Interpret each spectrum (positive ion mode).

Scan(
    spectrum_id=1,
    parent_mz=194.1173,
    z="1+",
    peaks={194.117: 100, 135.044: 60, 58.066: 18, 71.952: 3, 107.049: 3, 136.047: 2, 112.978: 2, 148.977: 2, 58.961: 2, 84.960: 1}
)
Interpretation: C11H16NO2+; most likely C11H16NO2 as [M]+. No structure assigned. tR 6.6 min.
Chance of each structure for C11H16NO2 [M]+: (4-carboxyphenyl)methyl-trimethylazanium, C[N+](C)(C)Cc1ccc(C(=O)O)cc1 (0.48) | (3-carboxyphenyl)methyl-trimethylazanium, C[N+](C)(C)Cc1cccc(C(=O)O)c1 (0.03) | other (0.49)
Fragment ions: 58.066 = C3H8N+ | 107.049 = C7H7O+ loss of C4H9NO | 135.044 = C8H7O2+ loss of C3H9N | 194.117 = C11H16NO2+ (precursor)

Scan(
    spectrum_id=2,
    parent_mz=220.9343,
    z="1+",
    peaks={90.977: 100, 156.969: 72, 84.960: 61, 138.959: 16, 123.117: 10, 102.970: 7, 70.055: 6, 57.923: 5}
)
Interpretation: Reads as inorganic or metal-containing ion. tR 6.8 min.

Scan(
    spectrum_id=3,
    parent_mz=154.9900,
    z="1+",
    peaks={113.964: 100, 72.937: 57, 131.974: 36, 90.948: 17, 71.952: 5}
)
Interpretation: Reads as inorganic or metal-containing ion. tR 6.6 min.

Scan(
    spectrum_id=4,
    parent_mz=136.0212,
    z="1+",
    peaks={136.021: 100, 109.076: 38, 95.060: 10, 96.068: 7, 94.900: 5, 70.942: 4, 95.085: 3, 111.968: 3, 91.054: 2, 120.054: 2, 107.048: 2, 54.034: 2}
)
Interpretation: Reads as inorganic or metal-containing ion. A better scan would help confirm this. tR 7.0 min.

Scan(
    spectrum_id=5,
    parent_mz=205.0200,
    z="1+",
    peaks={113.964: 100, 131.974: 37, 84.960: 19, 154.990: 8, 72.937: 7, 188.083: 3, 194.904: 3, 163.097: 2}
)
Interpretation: Reads as inorganic or metal-containing ion. tR 6.9 min.

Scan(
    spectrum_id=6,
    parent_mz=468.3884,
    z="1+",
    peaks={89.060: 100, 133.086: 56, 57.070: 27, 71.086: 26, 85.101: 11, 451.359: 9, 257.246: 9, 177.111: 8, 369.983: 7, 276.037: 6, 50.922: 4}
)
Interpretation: [M+NH4]+ of C24H50O7; a weak lead is Hexaethylene glycol monododecyl ether, CCCCCCCCCCCCOCCOCCOCCOCCOCCOCCO or something close to it. tR 7.1 min.
Chance of each structure for C24H50O7 [M+NH4]+: Hexaethylene glycol monododecyl ether, CCCCCCCCCCCCOCCOCCOCCOCCOCCOCCO (0.34) | other (0.66)
Fragment ions: 57.070 = C4H9+ | 71.086 = C5H11+ | 85.101 = C6H13+

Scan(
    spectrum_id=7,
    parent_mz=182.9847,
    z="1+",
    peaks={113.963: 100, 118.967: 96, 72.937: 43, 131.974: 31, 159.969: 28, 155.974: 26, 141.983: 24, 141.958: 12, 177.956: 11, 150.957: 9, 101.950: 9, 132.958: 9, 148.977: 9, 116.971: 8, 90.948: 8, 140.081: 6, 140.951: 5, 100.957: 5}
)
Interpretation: Reads as inorganic or metal-containing ion. tR 6.7 min.

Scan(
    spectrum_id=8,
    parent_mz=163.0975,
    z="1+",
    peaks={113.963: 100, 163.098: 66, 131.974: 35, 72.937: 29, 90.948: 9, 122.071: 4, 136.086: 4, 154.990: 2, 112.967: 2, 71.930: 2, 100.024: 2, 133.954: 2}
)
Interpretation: Best ion formula, uncertain: C8H11N4+. This spectrum alone may not be enough to confirm it. Much of the strong signal is not assigned to this ion. tR 7.1 min.

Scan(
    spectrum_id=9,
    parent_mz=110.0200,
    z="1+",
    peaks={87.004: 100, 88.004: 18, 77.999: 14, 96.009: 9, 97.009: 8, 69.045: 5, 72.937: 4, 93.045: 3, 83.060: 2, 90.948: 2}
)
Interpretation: Reads as magnesium adduct ion (MgC2H4N3O+). A better scan would help confirm this. tR 6.7 min.

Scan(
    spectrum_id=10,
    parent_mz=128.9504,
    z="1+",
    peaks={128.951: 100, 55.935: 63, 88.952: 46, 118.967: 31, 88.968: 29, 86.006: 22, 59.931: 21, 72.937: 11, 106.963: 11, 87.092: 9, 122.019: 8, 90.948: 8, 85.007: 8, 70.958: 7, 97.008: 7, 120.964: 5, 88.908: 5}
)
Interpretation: Reads as inorganic or metal-containing ion. tR 6.7 min.

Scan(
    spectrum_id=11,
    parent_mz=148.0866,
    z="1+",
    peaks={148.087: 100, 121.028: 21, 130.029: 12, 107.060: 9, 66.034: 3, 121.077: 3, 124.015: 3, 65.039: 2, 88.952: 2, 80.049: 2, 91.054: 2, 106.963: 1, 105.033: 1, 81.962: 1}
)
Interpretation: The ion is C8H10N3+. A better scan would help confirm this. tR 6.8 min.

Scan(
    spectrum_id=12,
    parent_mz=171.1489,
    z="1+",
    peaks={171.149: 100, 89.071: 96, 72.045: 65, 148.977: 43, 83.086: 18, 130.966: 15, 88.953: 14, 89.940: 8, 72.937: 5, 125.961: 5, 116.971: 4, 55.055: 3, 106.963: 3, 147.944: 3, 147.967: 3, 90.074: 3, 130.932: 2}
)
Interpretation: Tentatively 3-Cyclohexyl-1,1-dimethylurea, CN(C)C(=O)NC1CCCCC1 (C9H18N2O, [M+H]+). tR 6.6 min.
Chance of each structure for C9H18N2O [M+H]+: 3-Cyclohexyl-1,1-dimethylurea, CN(C)C(=O)NC1CCCCC1 (0.57) | other (0.43)
Fragment ions: 72.045 = C3H6NO+ loss of C6H13N | 83.086 = C6H11+ loss of C3H8N2O | 89.071 = C3H9N2O+ loss of C6H10 | 171.149 = C9H19N2O+ (precursor)

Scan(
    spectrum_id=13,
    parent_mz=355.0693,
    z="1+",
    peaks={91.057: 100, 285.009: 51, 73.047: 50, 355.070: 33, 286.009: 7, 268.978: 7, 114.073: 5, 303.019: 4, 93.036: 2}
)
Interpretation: Reads as siloxane background ion. tR 6.8 min.

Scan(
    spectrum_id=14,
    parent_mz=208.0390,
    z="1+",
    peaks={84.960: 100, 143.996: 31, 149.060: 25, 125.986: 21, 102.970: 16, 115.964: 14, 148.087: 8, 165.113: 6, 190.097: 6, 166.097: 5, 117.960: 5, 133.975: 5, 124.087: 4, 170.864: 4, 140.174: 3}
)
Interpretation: Reads as inorganic or metal-containing ion. tR 7.1 min.

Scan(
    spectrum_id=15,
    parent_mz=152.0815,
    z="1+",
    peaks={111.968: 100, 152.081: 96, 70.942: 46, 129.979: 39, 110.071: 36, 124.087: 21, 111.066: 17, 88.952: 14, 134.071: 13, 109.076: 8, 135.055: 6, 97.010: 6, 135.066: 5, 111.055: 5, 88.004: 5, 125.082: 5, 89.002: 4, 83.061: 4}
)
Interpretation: Best ion formula, uncertain: C7H10N3O+. This spectrum alone may not be enough to confirm it. tR 6.9 min.

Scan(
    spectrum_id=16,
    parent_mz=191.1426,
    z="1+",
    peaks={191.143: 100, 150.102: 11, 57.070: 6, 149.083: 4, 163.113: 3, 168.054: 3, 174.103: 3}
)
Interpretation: Best ion formula, uncertain: C13H19O+. tR 6.8 min.

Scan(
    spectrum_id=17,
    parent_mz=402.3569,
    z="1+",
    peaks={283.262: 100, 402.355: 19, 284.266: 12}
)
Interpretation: [M]+ of C23H48NO4; probably 2-hexadecanoyloxyethyl-bis(2-hydroxyethyl)-methylazanium, CCCCCCCCCCCCCCCC(=O)OCC[N+](C)(CCO)CCO or a near isomer. tR 6.7 min.
Chance of each structure: 2-hexadecanoyloxyethyl-bis(2-hydroxyethyl)-methylazanium, CCCCCCCCCCCCCCCC(=O)OCC[N+](C)(CCO)CCO as [M]+ (0.70) | 2-[2-[2-(methylamino)ethoxy]ethoxy]ethyl hexadecanoate, CCCCCCCCCCCCCCCC(=O)OCCOCCOCCNC as [M+H]+ (0.05) | other (0.25)
Fragment ions: 283.262 = C18H35O2+ | 402.355 = C23H48NO4+ (precursor)

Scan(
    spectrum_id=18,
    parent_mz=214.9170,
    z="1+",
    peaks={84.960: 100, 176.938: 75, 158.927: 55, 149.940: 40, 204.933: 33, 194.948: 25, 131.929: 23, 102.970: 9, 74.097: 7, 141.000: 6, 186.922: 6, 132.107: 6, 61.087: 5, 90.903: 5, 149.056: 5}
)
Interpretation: Reads as inorganic or metal-containing ion. tR 7.1 min.

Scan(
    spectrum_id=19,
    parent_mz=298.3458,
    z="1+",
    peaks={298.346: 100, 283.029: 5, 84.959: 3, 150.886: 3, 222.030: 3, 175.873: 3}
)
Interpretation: Best ion formula, uncertain: C20H44N+. tR 6.8 min.

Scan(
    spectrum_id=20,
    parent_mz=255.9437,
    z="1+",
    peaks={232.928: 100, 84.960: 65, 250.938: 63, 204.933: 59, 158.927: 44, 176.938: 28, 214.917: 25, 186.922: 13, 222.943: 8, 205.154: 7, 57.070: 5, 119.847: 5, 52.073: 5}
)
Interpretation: Reads as inorganic or metal-containing ion. tR 6.7 min.

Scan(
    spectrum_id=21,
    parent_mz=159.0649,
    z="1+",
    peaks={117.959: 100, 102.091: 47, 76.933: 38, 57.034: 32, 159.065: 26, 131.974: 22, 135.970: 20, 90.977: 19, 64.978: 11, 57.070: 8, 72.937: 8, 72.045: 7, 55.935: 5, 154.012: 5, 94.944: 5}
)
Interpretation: Reads as inorganic or metal-containing ion. A better scan would help confirm this. tR 7.1 min.

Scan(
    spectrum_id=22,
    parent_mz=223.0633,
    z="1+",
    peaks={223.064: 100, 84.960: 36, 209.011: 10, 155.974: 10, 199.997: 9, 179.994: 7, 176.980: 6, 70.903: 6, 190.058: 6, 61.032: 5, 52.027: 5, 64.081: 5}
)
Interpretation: Reads as inorganic or metal-containing ion. A better scan would help confirm this. tR 6.8 min.

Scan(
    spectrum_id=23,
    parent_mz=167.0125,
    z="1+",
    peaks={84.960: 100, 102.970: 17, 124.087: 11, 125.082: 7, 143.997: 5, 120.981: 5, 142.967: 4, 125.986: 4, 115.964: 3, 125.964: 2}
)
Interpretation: Reads as inorganic or metal-containing ion. tR 6.9 min.

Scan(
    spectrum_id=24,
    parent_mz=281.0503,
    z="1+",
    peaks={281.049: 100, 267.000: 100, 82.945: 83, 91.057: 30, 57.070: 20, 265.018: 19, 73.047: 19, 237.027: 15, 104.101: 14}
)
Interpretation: Reads as siloxane background ion. tR 6.8 min.

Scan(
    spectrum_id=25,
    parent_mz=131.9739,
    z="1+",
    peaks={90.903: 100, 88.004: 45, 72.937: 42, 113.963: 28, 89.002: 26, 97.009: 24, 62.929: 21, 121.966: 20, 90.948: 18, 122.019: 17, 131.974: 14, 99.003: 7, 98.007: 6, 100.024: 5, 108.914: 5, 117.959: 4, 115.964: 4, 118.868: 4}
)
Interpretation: Reads as inorganic or metal-containing ion. tR 7.0 min.

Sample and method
Instrument: Q Exactive
Run type: blank
Dataset: ABX 3D Mouse Plates 22-28
